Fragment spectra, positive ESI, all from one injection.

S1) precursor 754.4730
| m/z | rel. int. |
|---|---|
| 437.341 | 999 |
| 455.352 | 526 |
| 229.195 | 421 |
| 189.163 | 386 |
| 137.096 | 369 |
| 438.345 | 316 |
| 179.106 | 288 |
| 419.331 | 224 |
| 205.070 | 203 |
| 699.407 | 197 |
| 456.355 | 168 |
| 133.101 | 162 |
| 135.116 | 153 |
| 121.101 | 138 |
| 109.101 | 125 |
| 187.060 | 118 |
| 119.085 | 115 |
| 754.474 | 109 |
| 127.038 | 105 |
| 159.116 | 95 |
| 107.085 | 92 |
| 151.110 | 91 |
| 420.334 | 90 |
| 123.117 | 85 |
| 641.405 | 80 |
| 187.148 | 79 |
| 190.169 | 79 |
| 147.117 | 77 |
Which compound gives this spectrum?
[M+NH4]+ of C40H64O12; a weak lead is CC(=O)OC(C=C(C)C(O)CC1C(C)=CCC(=O)C1(C)C)CC=C(C)CCC1C(C)(OC(C)=O)CCC(OC2OC(CO)C(O)C(O)C2O)C1(C)C or something close to it. Likely class: Prenol lipids. Confidence 0.50. Elutes at 7.8 min.
Chance of each structure for C40H64O12 [M+NH4]+: CC(=O)OC(C=C(C)C(O)CC1C(C)=CCC(=O)C1(C)C)CC=C(C)CCC1C(C)(OC(C)=O)CCC(OC2OC(CO)C(O)C(O)C2O)C1(C)C: 19% | pouoside B, CC(=O)OC(CC1C(C)=CCC(=O)C1(C)C)C(C)=CC(O)CC=C(C)CCC1C(C)(OC(C)=O)CCC(OC2OC(CO)C(O)C(O)C2O)C1(C)C: 6% | none of these: 75%

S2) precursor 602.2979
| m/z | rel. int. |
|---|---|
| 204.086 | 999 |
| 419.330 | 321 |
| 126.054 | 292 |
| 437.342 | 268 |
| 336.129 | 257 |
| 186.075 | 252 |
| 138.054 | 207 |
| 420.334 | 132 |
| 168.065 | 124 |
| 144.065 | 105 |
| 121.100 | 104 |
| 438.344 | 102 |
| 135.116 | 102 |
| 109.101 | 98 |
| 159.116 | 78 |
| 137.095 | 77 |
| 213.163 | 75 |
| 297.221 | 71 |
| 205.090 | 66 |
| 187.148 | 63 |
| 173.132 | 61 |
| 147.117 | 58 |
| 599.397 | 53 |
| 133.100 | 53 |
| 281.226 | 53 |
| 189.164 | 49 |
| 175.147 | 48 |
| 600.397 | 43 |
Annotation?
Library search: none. Tentative formulas, best first: C29H50NO8P2+ (100% of fragment height). By mass alone: 173.132 C13H17+, 159.116 C12H15+, 147.117 C11H15+, 144.065 C6H10NO3+, 135.116 C10H15+, 133.100 C10H13+, 121.100 C9H13+, 109.101 C8H13+. Elutes at 7.9 min.

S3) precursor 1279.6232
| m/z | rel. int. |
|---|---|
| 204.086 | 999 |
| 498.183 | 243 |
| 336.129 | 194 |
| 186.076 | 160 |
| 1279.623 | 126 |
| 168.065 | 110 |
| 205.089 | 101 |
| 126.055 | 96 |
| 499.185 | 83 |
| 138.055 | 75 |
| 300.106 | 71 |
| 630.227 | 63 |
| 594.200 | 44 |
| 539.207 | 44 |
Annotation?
Likely Sarasinoside B2/B3, CC(=O)NC1C(OC2COC(OC3CCC4(C)C5=CCC6(C)C(CCC6C(C)CC(=O)C=C(C)C)C5=CCC4C3(C)C)C(OC3OC(COC4OCC(O)C(O)C4OC4OC(CO)C(O)C(O)C4O)C(O)C(O)C3NC(C)=O)C2O)OC(CO)C(O)C1O or a close isomer (C61H96N2O25, [M+Na]+). Likely class: Steroids and steroid derivatives. Another ion of the same compound would help confirm this. Confidence 0.79. Elutes at 8.0 min.

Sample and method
Source: Melophlus (sponge)
Material: frozen sponge tissue
Method: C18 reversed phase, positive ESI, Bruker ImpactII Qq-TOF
Setting: Guam
Extract: dichloromethane-methanol (1:1)
Data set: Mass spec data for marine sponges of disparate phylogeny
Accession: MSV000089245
